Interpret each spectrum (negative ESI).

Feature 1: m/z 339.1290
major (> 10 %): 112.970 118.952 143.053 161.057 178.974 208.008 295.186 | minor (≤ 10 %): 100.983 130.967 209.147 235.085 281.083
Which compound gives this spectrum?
Ion formula probably C13H23O10-. This ion alone may not settle the call. Much of the strong signal is not assigned to this ion. Eluted at 20.0 min. Collision energy 35.

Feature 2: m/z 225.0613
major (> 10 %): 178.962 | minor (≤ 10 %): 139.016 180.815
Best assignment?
Ion formula probably C7H13O8-. Much of the strong signal is not assigned to this ion. Eluted at 20.0 min. Collision energy 35.

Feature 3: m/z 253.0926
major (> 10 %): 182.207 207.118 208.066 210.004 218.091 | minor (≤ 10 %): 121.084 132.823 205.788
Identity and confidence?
Ion formula probably C9H17O8-. Much of the strong signal is not assigned to this ion. Eluted at 20.0 min. Collision energy 35.

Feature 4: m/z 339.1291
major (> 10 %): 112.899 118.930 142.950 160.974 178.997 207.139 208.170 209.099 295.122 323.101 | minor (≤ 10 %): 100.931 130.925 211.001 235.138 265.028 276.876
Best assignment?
Ion formula probably C13H23O10-. This ion alone may not settle the call. Much of the strong signal is not assigned to this ion. Eluted at 20.0 min. Collision energy 35.

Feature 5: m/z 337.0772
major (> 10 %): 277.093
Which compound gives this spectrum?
Tentatively ascorbyl glucoside, O=C1OC(C(O)CO)C(O)=C1OC1OC(CO)C(O)C(O)C1O or a related isomer (C12H18O11, [M-H]-). A better scan would help confirm this. Confidence 0.60. Eluted at 20.0 min. Collision energy 35.
Possible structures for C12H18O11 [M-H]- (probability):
- ascorbyl glucoside, O=C1OC(C(O)CO)C(O)=C1OC1OC(CO)C(O)C(O)C1O 60%
- O=C1OC(C(O)CO)C(=O)C1OC1OC(CO)C(O)C(O)C1O 3%
- something else 37%

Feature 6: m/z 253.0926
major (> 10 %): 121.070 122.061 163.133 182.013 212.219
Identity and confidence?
Ion formula probably C9H17O8-. A better scan would help confirm this. Much of the strong signal is not assigned to this ion. Eluted at 20.0 min. Collision energy 35.

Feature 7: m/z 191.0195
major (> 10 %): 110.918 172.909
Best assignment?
Likely inorganic or metal-containing ion. A better scan would help confirm this. Confidence 0.78. The spectrum may be mixed. Eluted at 20.1 min. Collision energy 35.

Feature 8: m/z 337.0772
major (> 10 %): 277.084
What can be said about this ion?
Ion formula C12H17O11-; adduct and structure open. A better scan would help confirm this. Much of the strong signal is not assigned to this ion. Eluted at 20.1 min. Collision energy 35.

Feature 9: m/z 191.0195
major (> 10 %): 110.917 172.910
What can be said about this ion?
Ion formula C6H7O7-; adduct and structure open. A better scan would help confirm this. Much of the strong signal is not assigned to this ion. The spectrum may be mixed. Eluted at 20.1 min. Collision energy 35.

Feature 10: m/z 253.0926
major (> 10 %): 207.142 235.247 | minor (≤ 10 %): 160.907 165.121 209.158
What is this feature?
Ion formula probably C9H17O8-. A better scan would help confirm this. Much of the strong signal is not assigned to this ion. Eluted at 20.2 min. Collision energy 35.

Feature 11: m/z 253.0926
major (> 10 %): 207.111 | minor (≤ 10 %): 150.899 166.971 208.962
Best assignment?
Ion formula probably C9H17O8-. Much of the strong signal is not assigned to this ion. Eluted at 20.2 min. Collision energy 35.

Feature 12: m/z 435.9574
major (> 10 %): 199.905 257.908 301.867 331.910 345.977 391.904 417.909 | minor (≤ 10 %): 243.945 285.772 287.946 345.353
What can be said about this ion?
Likely inorganic or metal-containing ion. Confidence 0.65. Eluted at 20.3 min. Collision energy 35.

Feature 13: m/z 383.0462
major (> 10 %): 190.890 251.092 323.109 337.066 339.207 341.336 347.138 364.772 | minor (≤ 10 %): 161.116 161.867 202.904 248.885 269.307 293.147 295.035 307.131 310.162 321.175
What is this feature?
Ion formula probably C12H15O14-. This ion alone may not settle the call. Much of the strong signal is not assigned to this ion. Eluted at 20.3 min. Collision energy 35.

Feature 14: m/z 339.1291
major (> 10 %): 207.067 [C11H11O4-] | minor (≤ 10 %): 161.040
Annotation?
C13H23O10-; most likely C13H24O10 as [M-H]-. No structure assigned. Likely class: Organooxygen compounds. A better scan would help confirm this. Confidence 0.81. Eluted at 20.4 min. Collision energy 35.

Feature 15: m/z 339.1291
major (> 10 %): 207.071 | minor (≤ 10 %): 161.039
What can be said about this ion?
Ion formula C13H23O10-; adduct and structure open. A better scan would help confirm this. Eluted at 20.4 min. Collision energy 35.

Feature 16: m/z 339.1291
major (> 10 %): 207.066 [C11H11O4-] 208.031 | minor (≤ 10 %): 161.029
Best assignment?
C13H23O10-; most likely C13H24O10 as [M-H]-. No structure assigned. A better scan would help confirm this. Confidence 0.81. Eluted at 20.4 min. Collision energy 35.

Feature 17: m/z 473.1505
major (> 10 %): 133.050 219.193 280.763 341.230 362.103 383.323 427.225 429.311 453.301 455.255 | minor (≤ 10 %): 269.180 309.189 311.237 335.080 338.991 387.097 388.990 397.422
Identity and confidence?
Ion formula probably C17H29O15-. Much of the strong signal is not assigned to this ion. Eluted at 20.5 min. Collision energy 35.

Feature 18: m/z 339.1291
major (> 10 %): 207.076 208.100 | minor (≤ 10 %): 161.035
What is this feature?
Ion formula C13H23O10-; adduct and structure open. A better scan would help confirm this. Much of the strong signal is not assigned to this ion. Eluted at 20.5 min. Collision energy 35.

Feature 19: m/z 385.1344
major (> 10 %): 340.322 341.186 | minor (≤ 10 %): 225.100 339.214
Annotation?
Ion formula probably C14H25O12-. This ion alone may not settle the call. Much of the strong signal is not assigned to this ion. Eluted at 20.5 min. Collision energy 35.

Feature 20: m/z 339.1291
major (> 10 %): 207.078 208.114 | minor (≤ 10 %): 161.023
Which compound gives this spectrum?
Ion formula C13H23O10-; adduct and structure open. A better scan would help confirm this. Much of the strong signal is not assigned to this ion. Eluted at 20.5 min. Collision energy 35.

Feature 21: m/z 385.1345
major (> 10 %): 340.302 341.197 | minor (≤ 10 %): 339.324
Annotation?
Ion formula probably C14H25O12-. This ion alone may not settle the call. Much of the strong signal is not assigned to this ion. Eluted at 20.5 min. Collision energy 35.

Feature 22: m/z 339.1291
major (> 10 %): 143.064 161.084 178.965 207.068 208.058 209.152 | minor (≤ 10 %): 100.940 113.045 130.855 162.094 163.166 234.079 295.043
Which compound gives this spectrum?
Ion formula C13H23O10-; adduct and structure open. A better scan would help confirm this. Eluted at 20.6 min. Collision energy 35.

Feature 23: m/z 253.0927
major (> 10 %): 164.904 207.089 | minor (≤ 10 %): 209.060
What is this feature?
Ion formula probably C9H17O8-. A better scan would help confirm this. Eluted at 20.8 min. Collision energy 35.

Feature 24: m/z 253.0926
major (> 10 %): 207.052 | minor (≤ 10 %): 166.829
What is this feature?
Ion formula probably C9H17O8-. Eluted at 20.9 min. Collision energy 35.

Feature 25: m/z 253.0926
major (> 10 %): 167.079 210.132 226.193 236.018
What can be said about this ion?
Ion formula probably C9H17O8-. A better scan would help confirm this. Much of the strong signal is not assigned to this ion. Eluted at 20.9 min. Collision energy 35.

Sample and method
Listed for the study as a whole: Petroselinum crispum, blank sample
Acquired on: LTQ-FT (Thermo Fisher Scientific)
Sample: organism: Petroselinum crispum; treatment: cultivation shelf grown, 15N labeled; tissue: shoot; cultivar: Paramount
Study: LC-MS analysis of parsley
Accession: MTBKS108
